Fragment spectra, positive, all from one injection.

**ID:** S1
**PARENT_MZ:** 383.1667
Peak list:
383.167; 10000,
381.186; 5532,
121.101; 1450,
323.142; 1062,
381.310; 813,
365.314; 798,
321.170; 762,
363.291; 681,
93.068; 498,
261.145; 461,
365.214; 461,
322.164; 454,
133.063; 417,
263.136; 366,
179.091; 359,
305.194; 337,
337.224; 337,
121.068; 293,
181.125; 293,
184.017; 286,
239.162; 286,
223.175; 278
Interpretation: Best ion formula, uncertain: C17H28NaO8+. A better scan would help confirm this. It comes off at 277 s.

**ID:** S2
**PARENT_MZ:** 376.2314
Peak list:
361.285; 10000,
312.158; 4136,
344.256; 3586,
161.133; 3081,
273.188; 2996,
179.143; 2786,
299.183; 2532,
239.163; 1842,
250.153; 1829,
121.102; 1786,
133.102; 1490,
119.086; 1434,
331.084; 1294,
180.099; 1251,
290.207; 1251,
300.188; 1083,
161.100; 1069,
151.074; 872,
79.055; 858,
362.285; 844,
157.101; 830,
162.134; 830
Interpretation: Composition C18H34NO7+; not identified further. A better scan would help confirm this. It comes off at 279 s.

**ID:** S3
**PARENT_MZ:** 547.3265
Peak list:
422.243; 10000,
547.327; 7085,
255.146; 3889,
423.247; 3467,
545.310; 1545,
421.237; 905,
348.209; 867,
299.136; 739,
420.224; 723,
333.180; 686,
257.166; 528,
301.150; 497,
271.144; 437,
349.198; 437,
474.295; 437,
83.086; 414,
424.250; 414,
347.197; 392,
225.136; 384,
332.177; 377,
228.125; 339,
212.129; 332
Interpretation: Best ion formula, uncertain: C32H43N4O4+. Class: Tetrapyrroles and derivatives. It comes off at 280 s.
Fragment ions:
  547.327 C32H43N4O4+ (precursor)
  474.295 C31H40NO3+ (loss of CH3N3O)
  420.224 C25H30N3O3+
  299.136 C17H19N2O3+
  271.144 C16H19N2O2+
  255.146 C16H19N2O+
  83.086 C6H11+

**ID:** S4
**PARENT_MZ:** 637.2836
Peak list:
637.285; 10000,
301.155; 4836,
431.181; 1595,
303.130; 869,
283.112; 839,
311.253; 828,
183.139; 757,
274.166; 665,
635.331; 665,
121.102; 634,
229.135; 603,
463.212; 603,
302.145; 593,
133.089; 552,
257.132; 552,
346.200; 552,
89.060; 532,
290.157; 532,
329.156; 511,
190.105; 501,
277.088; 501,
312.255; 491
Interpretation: Low-mass fragments fit 121.102 C9H13+, 89.060 C4H9O2+. No formula scored well. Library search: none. It comes off at 280 s.

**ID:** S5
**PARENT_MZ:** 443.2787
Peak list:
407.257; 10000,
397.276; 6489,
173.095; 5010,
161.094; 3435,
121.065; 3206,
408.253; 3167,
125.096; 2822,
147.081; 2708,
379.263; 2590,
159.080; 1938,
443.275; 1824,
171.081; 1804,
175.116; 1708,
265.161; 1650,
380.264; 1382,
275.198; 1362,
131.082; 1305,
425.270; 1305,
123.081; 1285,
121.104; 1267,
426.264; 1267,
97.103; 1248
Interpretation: Best ion formula, uncertain: C27H39O5+. It comes off at 281 s.
Fragment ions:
  443.275 C27H39O5+ (precursor)
  425.270 C27H37O4+ (loss of H2O)
  407.257 C27H35O3+ (loss of 2 H2O)
  379.263 C26H35O2+ (loss of CH2O2 + H2O)
  275.198 C18H27O2+
  173.095 C12H13O+
  171.081 C12H11O+
  161.094 C11H13O+
  159.080 C11H11O+
  147.081 C10H11O+
  125.096 C8H13O+
  123.081 C8H11O+
  121.065 C8H9O+

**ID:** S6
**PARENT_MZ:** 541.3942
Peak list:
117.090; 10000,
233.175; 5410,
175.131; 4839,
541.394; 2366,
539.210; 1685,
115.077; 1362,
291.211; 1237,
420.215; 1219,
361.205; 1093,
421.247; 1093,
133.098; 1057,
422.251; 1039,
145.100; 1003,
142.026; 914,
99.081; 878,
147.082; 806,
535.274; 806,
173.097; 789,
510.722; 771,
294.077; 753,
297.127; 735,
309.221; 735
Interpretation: Likely PPG (9), CC(O)COC(C)COC(C)COC(C)COC(C)COC(C)COC(C)COC(C)COC(C)CO (C27H56O10, [M+H]+). Class: Organooxygen compounds. It comes off at 281 s.
Ranked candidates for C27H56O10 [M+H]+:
  PPG (9), CC(O)COC(C)COC(C)COC(C)COC(C)COC(C)COC(C)COC(C)COC(C)CO 0.89
  other 0.11
Fragment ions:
  541.394 C27H57O10+ (precursor)
  291.211 C22H27+
  233.175 C12H25O4+
  175.131 C9H19O3+
  145.100 C11H13+
  117.090 C6H13O2+
  99.081 C6H11O+

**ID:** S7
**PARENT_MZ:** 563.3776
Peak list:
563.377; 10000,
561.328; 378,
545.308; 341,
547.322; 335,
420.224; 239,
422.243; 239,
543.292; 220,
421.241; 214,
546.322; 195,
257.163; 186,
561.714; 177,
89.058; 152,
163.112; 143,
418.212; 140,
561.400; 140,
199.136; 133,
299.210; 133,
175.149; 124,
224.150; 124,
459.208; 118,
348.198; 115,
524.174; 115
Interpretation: Composition C27H56NaO10+; not identified further. This ion alone may not settle the call. It comes off at 282 s.

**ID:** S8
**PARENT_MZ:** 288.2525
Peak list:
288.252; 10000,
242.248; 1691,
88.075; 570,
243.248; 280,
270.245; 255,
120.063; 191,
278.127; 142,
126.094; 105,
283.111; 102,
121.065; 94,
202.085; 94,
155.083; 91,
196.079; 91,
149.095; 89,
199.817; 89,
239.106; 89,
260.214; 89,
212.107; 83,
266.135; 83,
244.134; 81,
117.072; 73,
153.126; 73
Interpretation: Ion C16H34NO3+, likely [M+H]+ of C16H33NO3; structure open. A better scan would help confirm this. It comes off at 283 s.
Fragment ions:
  288.252 C16H34NO3+ (precursor)
  242.248 C15H32NO+ (loss of CH2O2)
  153.126 C10H17O+
  149.095 C10H13O+
  88.075 C4H10NO+

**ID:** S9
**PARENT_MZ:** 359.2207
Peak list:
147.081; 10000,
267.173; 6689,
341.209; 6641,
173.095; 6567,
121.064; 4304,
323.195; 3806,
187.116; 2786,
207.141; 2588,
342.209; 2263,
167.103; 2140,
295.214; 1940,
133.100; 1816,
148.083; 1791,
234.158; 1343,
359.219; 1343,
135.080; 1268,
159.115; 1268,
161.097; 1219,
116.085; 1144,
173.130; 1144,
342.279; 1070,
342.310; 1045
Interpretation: Ion C22H31O4+, likely [M+H]+ of C22H30O4; structure open. Class: Steroids and steroid derivatives. It comes off at 284 s.
Ranked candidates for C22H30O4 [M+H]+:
  CC(=O)C1(O)CCC2C3CC(C)C4=CC(=O)C=CC4(C)C3C(O)CC21C 0.14
  CC1CC2C3CCC4=CC(=O)C=CC4(C)C3CCC2(C)C1(O)C(=O)CO 0.10
  CC1CC2C3CCC4=CC(=O)C=CC4(C)C3C(O)CC2(C)C1C(=O)CO 0.07
  CC12C=CC(=O)C=C1CCC1C2C(O)CC2(C)C1CCC2(C)C(=O)CO 0.04
  COC1(C(C)=O)CCC2C3CCC4=CC(=O)C=CC4(C)C3C(O)CC21C 0.03
  other 0.62
Fragment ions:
  359.219 C22H31O4+ (precursor)
  341.209 C22H29O3+ (loss of H2O)
  267.173 C19H23O+ (loss of C3H8O3)
  173.130 C13H17+
  173.095 C12H13O+
  159.115 C12H15+
  147.081 C10H11O+
  135.080 C9H11O+
  133.100 C10H13+
  121.064 C8H9O+

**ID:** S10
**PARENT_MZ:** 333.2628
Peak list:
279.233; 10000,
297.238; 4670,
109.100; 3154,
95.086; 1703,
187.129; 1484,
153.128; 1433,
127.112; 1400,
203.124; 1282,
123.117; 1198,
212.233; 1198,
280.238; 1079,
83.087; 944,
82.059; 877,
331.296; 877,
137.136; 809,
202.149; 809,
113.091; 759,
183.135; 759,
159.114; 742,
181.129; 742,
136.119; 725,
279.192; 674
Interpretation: Composition C18H37O5+; not identified further. A better scan would help confirm this. It comes off at 285 s.

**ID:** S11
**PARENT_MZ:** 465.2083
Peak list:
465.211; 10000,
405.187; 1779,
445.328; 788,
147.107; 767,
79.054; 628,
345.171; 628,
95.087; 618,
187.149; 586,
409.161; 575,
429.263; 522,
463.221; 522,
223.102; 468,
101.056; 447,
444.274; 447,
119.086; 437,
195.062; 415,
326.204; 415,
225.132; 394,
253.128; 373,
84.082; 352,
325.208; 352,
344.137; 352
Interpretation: Mass differences fit C2H4O2 to 405.187. Low-mass fragments fit 119.086 C9H11+, 84.082 C5H10N+, 79.054 C6H7+. Commonly read as 84.082 (lysine or pipecolate immonium), though other structures fit. No formula scored well. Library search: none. It comes off at 286 s.

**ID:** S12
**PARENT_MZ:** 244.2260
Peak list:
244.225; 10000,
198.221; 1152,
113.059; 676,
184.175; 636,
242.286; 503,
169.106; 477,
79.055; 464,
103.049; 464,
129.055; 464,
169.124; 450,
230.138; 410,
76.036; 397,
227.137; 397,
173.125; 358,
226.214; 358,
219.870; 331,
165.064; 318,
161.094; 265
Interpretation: Ion C14H30NO2+, likely [M+H]+ of C14H29NO2; structure open. It comes off at 288 s.

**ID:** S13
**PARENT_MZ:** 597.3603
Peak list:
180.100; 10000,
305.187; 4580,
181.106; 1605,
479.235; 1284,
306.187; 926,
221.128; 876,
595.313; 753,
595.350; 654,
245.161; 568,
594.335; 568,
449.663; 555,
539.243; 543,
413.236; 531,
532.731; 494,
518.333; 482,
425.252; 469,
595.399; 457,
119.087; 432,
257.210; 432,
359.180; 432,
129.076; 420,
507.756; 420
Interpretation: Tentatively Stercobilinogen, CCC1C(=O)NC(Cc2[nH]c(Cc3[nH]c(CC4NC(=O)C(C)C4CC)c(C)c3CCC(=O)O)c(CCC(=O)O)c2C)C1C (C33H48N4O6, [M+H]+). A better scan would help confirm this. It comes off at 289 s.
Ranked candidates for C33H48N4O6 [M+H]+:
  Stercobilinogen, CCC1C(=O)NC(Cc2[nH]c(Cc3[nH]c(CC4NC(=O)C(C)C4CC)c(C)c3CCC(=O)O)c(CCC(=O)O)c2C)C1C 0.66
  other 0.34
Fragment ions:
  518.333 C32H44N3O3+ (loss of CH5NO3)
  425.252 C24H33N4O3+
  413.236 C19H33N4O6+
  305.187 C22H25O+
  257.210 C15H29O3+
  245.161 C10H21N4O3+
  221.128 C12H17N2O2+
  180.100 C10H14NO2+
  129.076 C4H9N4O+

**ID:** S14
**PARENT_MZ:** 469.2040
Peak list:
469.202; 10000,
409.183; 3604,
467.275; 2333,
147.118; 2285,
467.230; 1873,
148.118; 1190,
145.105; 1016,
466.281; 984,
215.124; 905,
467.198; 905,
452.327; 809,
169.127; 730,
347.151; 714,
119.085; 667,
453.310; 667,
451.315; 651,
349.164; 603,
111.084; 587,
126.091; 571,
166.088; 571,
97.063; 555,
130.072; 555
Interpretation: Best ion formula, uncertain: C21H34NaO10+. A better scan would help confirm this. It comes off at 289 s.

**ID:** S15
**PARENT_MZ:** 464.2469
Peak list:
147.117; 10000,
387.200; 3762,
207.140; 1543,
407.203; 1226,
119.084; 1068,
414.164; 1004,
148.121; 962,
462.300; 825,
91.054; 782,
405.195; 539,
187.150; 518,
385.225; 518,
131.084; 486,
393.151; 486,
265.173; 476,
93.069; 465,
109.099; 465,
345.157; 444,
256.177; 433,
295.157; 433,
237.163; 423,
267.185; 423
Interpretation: Ion C21H38NO10+, likely [M+NH4]+ of C21H34O10; structure open. A better scan would help confirm this. It comes off at 290 s.
Fragment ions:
  387.200 C19H31O8+ (loss of C2H7NO2)
  237.163 C18H21+
  147.117 C11H15+
  131.084 C10H11+
  119.084 C9H11+
  109.099 C8H13+
  93.069 C7H9+
  91.054 C7H7+

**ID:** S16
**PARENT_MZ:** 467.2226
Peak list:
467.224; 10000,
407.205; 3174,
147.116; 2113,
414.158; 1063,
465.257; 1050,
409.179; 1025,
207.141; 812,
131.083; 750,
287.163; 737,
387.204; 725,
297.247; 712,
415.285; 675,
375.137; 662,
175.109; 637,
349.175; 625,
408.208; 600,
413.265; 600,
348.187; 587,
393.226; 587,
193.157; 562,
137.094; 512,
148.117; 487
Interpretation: Best ion formula, uncertain: C22H36NaO9+. A better scan would help confirm this. It comes off at 294 s.

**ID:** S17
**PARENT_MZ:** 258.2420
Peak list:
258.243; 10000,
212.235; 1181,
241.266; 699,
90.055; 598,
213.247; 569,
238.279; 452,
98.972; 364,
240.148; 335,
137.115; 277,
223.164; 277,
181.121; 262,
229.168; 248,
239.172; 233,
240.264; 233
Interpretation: Ion C15H32NO2+, likely [M+H]+ of C15H31NO2; structure open. It comes off at 295 s.

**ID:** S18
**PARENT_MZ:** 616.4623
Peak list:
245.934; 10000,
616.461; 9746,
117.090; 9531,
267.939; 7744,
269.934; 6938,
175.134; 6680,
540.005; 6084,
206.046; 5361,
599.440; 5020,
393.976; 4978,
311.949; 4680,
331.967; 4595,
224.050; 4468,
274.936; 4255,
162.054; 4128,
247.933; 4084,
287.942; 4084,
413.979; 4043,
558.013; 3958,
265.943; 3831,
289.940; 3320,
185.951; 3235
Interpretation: Best ion formula, uncertain: C30H66NO11+. A better scan would help confirm this. Some main peaks are unassigned, so the spectrum may be mixed. It comes off at 298 s.

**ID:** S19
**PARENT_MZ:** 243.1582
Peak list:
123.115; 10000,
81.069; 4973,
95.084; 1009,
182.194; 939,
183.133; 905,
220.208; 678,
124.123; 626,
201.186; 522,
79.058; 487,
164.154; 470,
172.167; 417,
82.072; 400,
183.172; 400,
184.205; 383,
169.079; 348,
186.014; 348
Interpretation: Ion C13H23O4+, likely [M+H]+ of C13H22O4; structure open. A better scan would help confirm this. It comes off at 299 s.
Fragment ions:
  123.115 C9H15+
  81.069 C6H9+

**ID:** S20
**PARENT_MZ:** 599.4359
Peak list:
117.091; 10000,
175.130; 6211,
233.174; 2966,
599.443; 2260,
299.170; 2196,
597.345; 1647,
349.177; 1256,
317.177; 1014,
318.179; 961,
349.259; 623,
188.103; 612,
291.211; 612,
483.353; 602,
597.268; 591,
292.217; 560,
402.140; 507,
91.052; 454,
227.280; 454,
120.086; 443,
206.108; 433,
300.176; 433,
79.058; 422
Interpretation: Tentatively PPG (10), CC(O)COC(C)COC(C)COC(C)COC(C)COC(C)COC(C)COC(C)COC(C)COC(C)CO (C30H62O11, [M+H]+). Class: Organooxygen compounds. It comes off at 299 s.
Ranked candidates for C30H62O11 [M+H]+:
  PPG (10), CC(O)COC(C)COC(C)COC(C)COC(C)COC(C)COC(C)COC(C)COC(C)COC(C)CO 0.52
  CC(O)COC(C)COC(C)COC(C)COC(C)COCC(C)OCC(C)OCC(C)OCC(C)OCC(C)O 0.19
  other 0.29
Fragment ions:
  483.353 C24H51O9+
  349.259 C18H37O6+
  299.170 C12H27O8+
  291.211 C22H27+
  233.174 C12H25O4+
  117.091 C6H13O2+

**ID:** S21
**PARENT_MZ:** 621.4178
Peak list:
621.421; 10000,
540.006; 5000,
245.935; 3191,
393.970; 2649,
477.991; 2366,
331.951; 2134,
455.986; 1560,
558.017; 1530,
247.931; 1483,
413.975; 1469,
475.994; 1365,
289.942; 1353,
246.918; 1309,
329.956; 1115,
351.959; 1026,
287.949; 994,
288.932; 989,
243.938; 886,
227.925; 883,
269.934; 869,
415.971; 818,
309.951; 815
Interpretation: Best ion formula, uncertain: C30H62NaO11+. This ion alone may not settle the call. Some main peaks are unassigned, so the spectrum may be mixed. It comes off at 299 s.

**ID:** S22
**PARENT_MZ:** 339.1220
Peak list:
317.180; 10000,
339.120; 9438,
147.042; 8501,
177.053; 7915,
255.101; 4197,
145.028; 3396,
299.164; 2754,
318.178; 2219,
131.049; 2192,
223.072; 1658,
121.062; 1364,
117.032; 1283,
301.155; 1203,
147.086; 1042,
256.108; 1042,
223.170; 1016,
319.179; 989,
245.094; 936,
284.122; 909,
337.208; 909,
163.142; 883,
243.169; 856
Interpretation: Composition C20H19O5+; not identified further. Class: Diarylheptanoids. It comes off at 300 s.
Fragment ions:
  339.120 C20H19O5+ (precursor)
  255.101 C16H15O3+ (loss of C4H4O2)
  245.094 C18H13O+ (loss of C2H6O4)
  177.053 C10H9O3+
  147.042 C9H7O2+
  145.028 C9H5O2+
  131.049 C9H7O+
  117.032 C8H5O+

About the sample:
Source: Homo sapiens
Mass spectrometer: maXis impact HD
Run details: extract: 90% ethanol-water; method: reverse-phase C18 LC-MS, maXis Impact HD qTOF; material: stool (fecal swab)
Dataset: American Gut Phase 1 - Metabolomics
